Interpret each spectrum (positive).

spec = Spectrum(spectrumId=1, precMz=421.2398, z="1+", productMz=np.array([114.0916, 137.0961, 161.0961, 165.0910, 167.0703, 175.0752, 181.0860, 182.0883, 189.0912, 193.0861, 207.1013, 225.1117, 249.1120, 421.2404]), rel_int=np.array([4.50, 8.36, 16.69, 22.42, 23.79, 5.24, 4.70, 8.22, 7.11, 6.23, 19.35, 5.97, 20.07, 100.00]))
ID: Likely formula C18H38O9 ([M+Na]+, ion C18H38NaO9+). Another ion of the same compound would help confirm this. It comes off at 150 s.
Fragment ions: 421.2404 = precursor; 225.1117 = C12H17O4+ loss of C6H21NaO5; 207.1013 = C12H15O3+; 193.0861 = C11H13O3+; 189.0912 = C12H13O2+; 181.0860 = C10H13O3+; 175.0752 = C11H11O2+; 167.0703 = C9H11O3+; 165.0910 = C10H13O2+; 161.0961 = C11H13O+; 137.0961 = C9H13O+

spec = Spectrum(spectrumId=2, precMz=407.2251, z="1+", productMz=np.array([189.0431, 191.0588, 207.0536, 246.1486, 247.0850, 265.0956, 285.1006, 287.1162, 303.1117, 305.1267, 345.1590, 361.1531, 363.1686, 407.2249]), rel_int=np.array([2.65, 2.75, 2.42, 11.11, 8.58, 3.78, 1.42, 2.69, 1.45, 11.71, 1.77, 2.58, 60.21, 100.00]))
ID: Ion formula C17H36NaO9+; adduct and structure open. Another ion of the same compound would help confirm this. It comes off at 140 s.

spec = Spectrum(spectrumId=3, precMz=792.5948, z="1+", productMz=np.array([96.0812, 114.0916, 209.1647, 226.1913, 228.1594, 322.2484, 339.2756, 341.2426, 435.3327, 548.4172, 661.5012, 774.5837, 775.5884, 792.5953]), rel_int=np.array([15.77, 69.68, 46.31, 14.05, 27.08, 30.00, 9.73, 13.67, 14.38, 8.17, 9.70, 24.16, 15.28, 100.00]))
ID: Neutral losses: H2O to 774.5837. By mass alone: 114.0916 C6H12NO+, 96.0812 C6H10N+. It comes off at 171 s.

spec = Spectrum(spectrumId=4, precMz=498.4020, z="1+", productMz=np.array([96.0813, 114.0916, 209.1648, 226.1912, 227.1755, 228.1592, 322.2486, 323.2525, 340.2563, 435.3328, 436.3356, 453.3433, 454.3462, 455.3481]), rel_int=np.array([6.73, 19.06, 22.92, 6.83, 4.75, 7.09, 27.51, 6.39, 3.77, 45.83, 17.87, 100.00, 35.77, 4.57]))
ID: Neutral losses: C2H7N to 453.3433. By mass alone: 114.0916 C6H12NO+, 96.0813 C6H10N+. It comes off at 143 s.

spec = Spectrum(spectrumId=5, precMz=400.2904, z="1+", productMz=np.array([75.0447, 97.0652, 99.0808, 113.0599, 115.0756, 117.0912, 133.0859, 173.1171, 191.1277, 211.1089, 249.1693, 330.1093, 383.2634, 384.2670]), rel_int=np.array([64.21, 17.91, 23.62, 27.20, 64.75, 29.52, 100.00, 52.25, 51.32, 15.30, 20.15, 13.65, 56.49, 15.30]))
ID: Tentative composition C18H42NO8+. Another ion of the same compound would help confirm this. It comes off at 167 s.
Fragment ions: 383.2634 = C18H39O8+ loss of NH3; 191.1277 = C9H19O4+; 173.1171 = C9H17O3+; 117.0912 = C6H13O2+; 115.0756 = C6H11O2+; 113.0599 = C6H9O2+; 99.0808 = C6H11O+; 97.0652 = C6H9O+; 75.0447 = C3H7O2+

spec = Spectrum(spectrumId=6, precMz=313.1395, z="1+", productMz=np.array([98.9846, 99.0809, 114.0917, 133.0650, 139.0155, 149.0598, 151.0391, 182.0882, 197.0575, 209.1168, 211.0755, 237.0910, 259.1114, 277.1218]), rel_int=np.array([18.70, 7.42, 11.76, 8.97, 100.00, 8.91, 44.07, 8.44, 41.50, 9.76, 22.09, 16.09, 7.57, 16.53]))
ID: By mass alone: 114.0917 C6H12NO+, 99.0809 C6H11O+. It comes off at 148 s.

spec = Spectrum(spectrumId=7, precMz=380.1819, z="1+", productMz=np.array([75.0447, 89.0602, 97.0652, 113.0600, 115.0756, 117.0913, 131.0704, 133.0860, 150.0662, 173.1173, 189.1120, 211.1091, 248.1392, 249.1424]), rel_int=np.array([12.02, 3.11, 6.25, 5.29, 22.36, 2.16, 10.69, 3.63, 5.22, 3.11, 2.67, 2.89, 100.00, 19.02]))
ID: Tentatively CCCCCC(=O)Cc1cnc2ccn(C3OC(CO)C(O)C3O)c(=O)n12 or a related isomer (C18H25N3O6, [M+H]+). It comes off at 165 s.
Ranked candidates for C18H25N3O6 [M+H]+: CCCCCC(=O)Cc1cnc2ccn(C3OC(CO)C(O)C3O)c(=O)n12 (0.41); other (0.59)
Fragment ions: 248.1392 = C13H18N3O2+ loss of C5H8O4; 150.0662 = C7H8N3O+; 131.0704 = C6H11O3+; 115.0756 = C6H11O2+; 113.0600 = C6H9O2+; 97.0652 = C6H9O+; 75.0447 = C3H7O2+

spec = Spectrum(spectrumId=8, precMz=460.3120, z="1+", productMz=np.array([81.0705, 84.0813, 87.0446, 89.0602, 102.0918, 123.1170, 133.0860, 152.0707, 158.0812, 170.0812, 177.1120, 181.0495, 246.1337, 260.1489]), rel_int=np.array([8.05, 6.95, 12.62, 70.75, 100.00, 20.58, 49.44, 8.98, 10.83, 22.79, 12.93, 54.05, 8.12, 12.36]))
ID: Tentative composition C20H46NO10+. A better scan would help confirm this. It comes off at 153 s.
Fragment ions: 246.1337 = C11H20NO5+; 181.0495 = C9H9O4+; 177.1120 = C8H17O4+; 170.0812 = C8H12NO3+; 158.0812 = C7H12NO3+; 152.0707 = C8H10NO2+; 123.1170 = C9H15+; 89.0602 = C4H9O2+; 87.0446 = C4H7O2+; 81.0705 = C6H9+

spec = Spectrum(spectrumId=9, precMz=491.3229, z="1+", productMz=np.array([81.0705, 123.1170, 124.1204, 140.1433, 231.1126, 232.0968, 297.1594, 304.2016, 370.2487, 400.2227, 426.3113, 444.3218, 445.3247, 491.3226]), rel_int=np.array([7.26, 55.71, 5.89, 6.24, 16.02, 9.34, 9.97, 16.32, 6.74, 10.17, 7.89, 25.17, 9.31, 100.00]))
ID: Tentative composition C26H43N4O5+. It comes off at 160 s.
Fragment ions: 491.3226 = precursor; 370.2487 = C22H32N3O2+ loss of C4H11NO3; 304.2016 = C17H26N3O2+ loss of C9H17NO3; 232.0968 = C13H14NO3+; 231.1126 = C13H15N2O2+; 140.1433 = C9H18N+; 123.1170 = C9H15+; 81.0705 = C6H9+

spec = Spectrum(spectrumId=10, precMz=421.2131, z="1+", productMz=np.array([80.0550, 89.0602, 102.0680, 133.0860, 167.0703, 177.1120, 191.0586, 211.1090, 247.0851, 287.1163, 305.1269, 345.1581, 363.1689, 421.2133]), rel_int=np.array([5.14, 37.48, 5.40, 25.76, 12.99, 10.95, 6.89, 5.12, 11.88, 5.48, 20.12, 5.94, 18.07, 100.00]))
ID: Ranked ion formulas (unconfirmed): C22H30FN2O5+ (86% of fragment height). The first would be C22H29FN2O5 as [M+H]+. Under C22H30FN2O5+: peaks explained: 211.1090 C7H16FN2O4+, 167.0703 C9H11O3+. It comes off at 166 s.

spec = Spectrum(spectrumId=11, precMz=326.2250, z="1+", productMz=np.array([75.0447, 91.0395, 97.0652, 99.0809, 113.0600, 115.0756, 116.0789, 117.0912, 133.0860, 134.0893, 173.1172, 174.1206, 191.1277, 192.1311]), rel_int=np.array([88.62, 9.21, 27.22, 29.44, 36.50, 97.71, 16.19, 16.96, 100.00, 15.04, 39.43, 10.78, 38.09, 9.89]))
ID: By mass alone: 117.0912 C6H13O2+, 115.0756 C6H11O2+, 113.0600 C6H9O2+, 99.0809 C6H11O+, 97.0652 C6H9O+, 91.0395 C3H7O3+, 75.0447 C3H7O2+. It comes off at 142 s.

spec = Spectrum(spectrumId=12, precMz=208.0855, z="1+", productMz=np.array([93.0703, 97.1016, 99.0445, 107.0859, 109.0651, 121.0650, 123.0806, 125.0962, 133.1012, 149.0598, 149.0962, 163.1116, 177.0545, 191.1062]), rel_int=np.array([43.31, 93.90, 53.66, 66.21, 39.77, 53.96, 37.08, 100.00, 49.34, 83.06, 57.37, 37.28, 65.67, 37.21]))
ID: By mass alone: 99.0445 C5H7O2+. It comes off at 170 s.

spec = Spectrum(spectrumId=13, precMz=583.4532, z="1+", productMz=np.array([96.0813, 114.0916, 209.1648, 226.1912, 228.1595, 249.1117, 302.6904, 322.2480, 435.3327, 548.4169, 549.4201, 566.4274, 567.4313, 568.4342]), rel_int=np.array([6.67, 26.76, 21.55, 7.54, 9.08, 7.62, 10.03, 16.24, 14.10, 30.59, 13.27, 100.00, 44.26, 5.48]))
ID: Likely formula C30H55N5O5 ([M+NH4]+, ion C30H59N6O5+). It comes off at 157 s.
Ranked candidates for C30H55N5O5 [M+NH4]+: O=C1CCCCCNC(=O)CCCCCNC(=O)CCCCCNC(=O)CCCCCNC(=O)CCCCCN1 (0.49); other (0.51)
Fragment ions: 566.4274 = C30H56N5O5+ loss of NH3; 548.4169 = C30H54N5O4+ loss of H2O + NH3; 435.3327 = C24H43N4O3+ loss of C6H16N2O2; 249.1117 = C14H17O4+; 228.1595 = C12H22NO3+; 226.1912 = C12H24N3O+; 209.1648 = C12H21N2O+; 114.0916 = C6H12NO+; 96.0813 = C6H10N+

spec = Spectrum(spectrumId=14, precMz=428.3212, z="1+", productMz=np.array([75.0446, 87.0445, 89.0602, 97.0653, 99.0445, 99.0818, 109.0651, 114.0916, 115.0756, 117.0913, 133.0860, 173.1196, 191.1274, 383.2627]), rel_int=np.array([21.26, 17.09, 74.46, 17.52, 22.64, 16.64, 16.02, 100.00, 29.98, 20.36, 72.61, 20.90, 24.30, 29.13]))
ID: Neutral losses: C2H7N to 383.2627. By mass alone: 117.0913 C6H13O2+, 115.0756 C6H11O2+, 114.0916 C6H12NO+, 109.0651 C7H9O+, 99.0445 C5H7O2+, 97.0653 C6H9O+, 89.0602 C4H9O2+, 87.0445 C4H7O2+, 75.0446 C3H7O2+. It comes off at 174 s.

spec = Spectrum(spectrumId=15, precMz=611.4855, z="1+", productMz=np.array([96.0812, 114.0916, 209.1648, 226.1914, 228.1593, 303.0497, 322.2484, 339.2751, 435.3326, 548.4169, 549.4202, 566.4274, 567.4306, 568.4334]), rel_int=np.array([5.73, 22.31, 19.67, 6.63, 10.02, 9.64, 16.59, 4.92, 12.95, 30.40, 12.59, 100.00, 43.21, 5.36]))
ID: Neutral losses: C2H7N to 566.4274. By mass alone: 114.0916 C6H12NO+, 96.0812 C6H10N+. It comes off at 155 s.

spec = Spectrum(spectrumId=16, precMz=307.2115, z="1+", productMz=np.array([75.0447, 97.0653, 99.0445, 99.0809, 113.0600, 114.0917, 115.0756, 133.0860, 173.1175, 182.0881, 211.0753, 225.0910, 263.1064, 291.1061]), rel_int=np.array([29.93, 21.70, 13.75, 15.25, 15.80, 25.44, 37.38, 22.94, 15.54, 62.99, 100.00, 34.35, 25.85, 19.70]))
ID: Tentative composition C15H31O6+. Much of the strong signal is not assigned to this ion. It comes off at 144 s.

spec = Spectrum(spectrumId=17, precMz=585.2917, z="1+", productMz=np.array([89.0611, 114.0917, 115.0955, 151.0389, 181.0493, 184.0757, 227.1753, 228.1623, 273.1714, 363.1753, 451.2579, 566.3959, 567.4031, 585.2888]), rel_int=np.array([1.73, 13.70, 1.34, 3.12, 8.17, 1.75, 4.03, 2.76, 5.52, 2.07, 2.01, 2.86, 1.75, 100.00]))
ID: By mass alone: 114.0917 C6H12NO+. It comes off at 147 s.

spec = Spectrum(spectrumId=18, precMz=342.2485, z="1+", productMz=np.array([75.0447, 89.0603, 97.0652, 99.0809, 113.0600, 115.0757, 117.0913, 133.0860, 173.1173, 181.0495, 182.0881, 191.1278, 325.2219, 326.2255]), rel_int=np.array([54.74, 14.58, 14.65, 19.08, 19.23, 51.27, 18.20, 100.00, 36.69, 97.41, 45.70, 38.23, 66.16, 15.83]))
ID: Neutral losses: NH3 to 325.2219. By mass alone: 117.0913 C6H13O2+, 115.0757 C6H11O2+, 113.0600 C6H9O2+, 99.0809 C6H11O+, 97.0652 C6H9O+, 89.0603 C4H9O2+, 75.0447 C3H7O2+. It comes off at 147 s.

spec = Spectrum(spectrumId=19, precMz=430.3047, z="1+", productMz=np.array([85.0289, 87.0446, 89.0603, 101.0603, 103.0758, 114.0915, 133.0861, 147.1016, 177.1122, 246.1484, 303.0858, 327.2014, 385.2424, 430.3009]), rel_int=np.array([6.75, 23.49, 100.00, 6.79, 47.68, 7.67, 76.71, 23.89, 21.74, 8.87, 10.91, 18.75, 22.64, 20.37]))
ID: By mass alone: 147.1016 C7H15O3+, 114.0915 C6H12NO+, 103.0758 C5H11O2+, 101.0603 C5H9O2+, 89.0603 C4H9O2+, 87.0446 C4H7O2+, 85.0289 C4H5O2+. It comes off at 140 s.

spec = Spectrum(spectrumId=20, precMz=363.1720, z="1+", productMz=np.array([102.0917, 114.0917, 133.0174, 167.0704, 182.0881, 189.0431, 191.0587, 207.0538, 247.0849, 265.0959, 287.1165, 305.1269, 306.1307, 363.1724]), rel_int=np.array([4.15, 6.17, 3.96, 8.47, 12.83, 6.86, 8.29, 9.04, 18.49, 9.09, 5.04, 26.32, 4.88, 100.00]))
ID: By mass alone: 114.0917 C6H12NO+, 102.0917 C5H12NO+. It comes off at 144 s.

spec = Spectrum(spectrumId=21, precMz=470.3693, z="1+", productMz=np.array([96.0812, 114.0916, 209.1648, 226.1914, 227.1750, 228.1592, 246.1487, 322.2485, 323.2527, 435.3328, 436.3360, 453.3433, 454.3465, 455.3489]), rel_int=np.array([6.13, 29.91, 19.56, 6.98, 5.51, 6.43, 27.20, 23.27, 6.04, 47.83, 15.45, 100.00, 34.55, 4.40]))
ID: [M+NH4]+ of C24H44N4O4; best candidate, uncertain: O=C1CCCCCNC(=O)CCCCCNC(=O)CCCCCNC(=O)CCCCCN1. It comes off at 143 s.
Ranked candidates for C24H44N4O4 [M+NH4]+: O=C1CCCCCNC(=O)CCCCCNC(=O)CCCCCNC(=O)CCCCCN1 (0.60); other (0.40)
Fragment ions: 453.3433 = C24H45N4O4+ loss of NH3; 435.3328 = C24H43N4O3+ loss of H2O + NH3; 322.2485 = C18H32N3O2+ loss of C6H16N2O2; 246.1487 = C15H20NO2+; 228.1592 = C12H22NO3+; 227.1750 = C12H23N2O2+; 226.1914 = C12H24N3O+; 209.1648 = C12H21N2O+; 114.0916 = C6H12NO+; 96.0812 = C6H10N+

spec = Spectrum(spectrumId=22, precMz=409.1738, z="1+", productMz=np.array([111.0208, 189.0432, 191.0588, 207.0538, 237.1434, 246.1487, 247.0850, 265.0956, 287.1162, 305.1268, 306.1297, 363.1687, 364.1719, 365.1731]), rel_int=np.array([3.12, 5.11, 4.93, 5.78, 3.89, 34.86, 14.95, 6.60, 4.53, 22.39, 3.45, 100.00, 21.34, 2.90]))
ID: Neutral losses: CH2O2 to 363.1687. It comes off at 142 s.

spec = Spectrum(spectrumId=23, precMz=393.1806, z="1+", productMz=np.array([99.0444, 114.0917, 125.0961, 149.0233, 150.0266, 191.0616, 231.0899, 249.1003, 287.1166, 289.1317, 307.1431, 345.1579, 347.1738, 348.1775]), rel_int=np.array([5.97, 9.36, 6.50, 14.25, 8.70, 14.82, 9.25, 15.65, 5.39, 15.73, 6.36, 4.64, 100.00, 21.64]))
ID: By mass alone: 125.0961 C8H13O+, 114.0917 C6H12NO+, 99.0444 C5H7O2+. It comes off at 174 s.

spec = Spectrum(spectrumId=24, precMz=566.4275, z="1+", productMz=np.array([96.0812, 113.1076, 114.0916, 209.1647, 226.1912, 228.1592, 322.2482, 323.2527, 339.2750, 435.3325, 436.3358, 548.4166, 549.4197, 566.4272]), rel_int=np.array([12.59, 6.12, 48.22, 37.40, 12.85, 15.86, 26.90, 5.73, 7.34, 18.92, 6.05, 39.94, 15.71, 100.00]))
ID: [M+H]+ of C30H55N5O5; best candidate, uncertain: O=C1CCCCCNC(=O)CCCCCNC(=O)CCCCCNC(=O)CCCCCNC(=O)CCCCCN1. It comes off at 155 s.
Ranked candidates for C30H55N5O5 [M+H]+: O=C1CCCCCNC(=O)CCCCCNC(=O)CCCCCNC(=O)CCCCCNC(=O)CCCCCN1 (0.58); other (0.42)
Fragment ions: 566.4272 = precursor; 548.4166 = C30H54N5O4+ loss of H2O; 435.3325 = C24H43N4O3+ loss of C6H13NO2; 339.2750 = C18H35N4O2+; 322.2482 = C18H32N3O2+; 228.1592 = C12H22NO3+; 226.1912 = C12H24N3O+; 209.1647 = C12H21N2O+; 114.0916 = C6H12NO+; 113.1076 = C6H13N2+; 96.0812 = C6H10N+

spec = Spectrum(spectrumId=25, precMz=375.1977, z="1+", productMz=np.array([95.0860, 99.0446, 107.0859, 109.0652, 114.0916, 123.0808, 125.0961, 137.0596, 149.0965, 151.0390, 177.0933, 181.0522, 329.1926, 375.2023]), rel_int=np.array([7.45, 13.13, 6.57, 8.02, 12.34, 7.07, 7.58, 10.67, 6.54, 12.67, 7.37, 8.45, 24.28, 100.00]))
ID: Neutral losses: CH2O2 to 329.1926. By mass alone: 149.0965 C10H13O+, 125.0961 C8H13O+, 123.0808 C8H11O+, 114.0916 C6H12NO+, 109.0652 C7H9O+, 107.0859 C8H11+, 99.0446 C5H7O2+, 95.0860 C7H11+. It comes off at 175 s.

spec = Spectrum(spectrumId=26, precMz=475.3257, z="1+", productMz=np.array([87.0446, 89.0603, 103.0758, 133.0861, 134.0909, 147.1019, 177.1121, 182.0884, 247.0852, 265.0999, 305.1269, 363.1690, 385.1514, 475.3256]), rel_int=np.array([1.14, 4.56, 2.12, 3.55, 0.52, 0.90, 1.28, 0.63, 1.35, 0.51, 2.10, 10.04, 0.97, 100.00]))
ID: Tentative composition C24H44N4NaO4+. Another ion of the same compound would help confirm this. It comes off at 146 s.
Fragment ions: 475.3256 = precursor; 147.1019 = C7H15O3+; 103.0758 = C5H11O2+; 87.0446 = C4H7O2+

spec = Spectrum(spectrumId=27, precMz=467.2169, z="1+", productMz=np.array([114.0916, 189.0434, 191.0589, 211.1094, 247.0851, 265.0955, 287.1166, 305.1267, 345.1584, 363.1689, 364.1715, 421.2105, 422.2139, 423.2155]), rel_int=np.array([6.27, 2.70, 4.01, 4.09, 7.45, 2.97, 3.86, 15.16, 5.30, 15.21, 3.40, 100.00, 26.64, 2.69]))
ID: Neutral losses: CH2O2 to 421.2105. By mass alone: 114.0916 C6H12NO+. It comes off at 167 s.

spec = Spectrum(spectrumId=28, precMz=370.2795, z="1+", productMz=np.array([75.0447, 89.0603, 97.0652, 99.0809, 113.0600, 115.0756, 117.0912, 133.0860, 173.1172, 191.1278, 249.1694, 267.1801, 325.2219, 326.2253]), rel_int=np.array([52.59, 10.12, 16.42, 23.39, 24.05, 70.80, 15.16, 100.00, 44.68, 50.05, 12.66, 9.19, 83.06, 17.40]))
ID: Likely formula C17H36O7 ([M+NH4]+, ion C17H40NO7+). It comes off at 142 s.
Fragment ions: 325.2219 = C15H33O7+ loss of C2H7N; 267.1801 = C12H27O6+ loss of C5H13NO; 191.1278 = C9H19O4+ loss of C8H21NO3; 173.1172 = C9H17O3+ loss of C8H23NO4; 117.0912 = C6H13O2+; 115.0756 = C6H11O2+; 113.0600 = C6H9O2+; 99.0809 = C6H11O+; 97.0652 = C6H9O+; 89.0603 = C4H9O2+; 75.0447 = C3H7O2+

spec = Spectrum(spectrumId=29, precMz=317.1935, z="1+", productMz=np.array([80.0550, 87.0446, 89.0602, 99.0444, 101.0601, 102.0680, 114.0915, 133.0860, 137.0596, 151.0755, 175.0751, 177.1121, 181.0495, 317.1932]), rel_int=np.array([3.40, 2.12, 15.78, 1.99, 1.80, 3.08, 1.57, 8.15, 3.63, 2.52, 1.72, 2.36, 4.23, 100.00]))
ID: By mass alone: 114.0915 C6H12NO+, 101.0601 C5H9O2+, 99.0444 C5H7O2+, 89.0602 C4H9O2+, 87.0446 C4H7O2+. It comes off at 157 s.

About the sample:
Source given for the study: environmental samples
Acquired on: Q Exactive
Preparation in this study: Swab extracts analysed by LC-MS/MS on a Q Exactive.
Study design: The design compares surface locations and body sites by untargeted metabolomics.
Area: Driver
Material: car surface swab
Dataset: MS Human habitat Group 3
Repository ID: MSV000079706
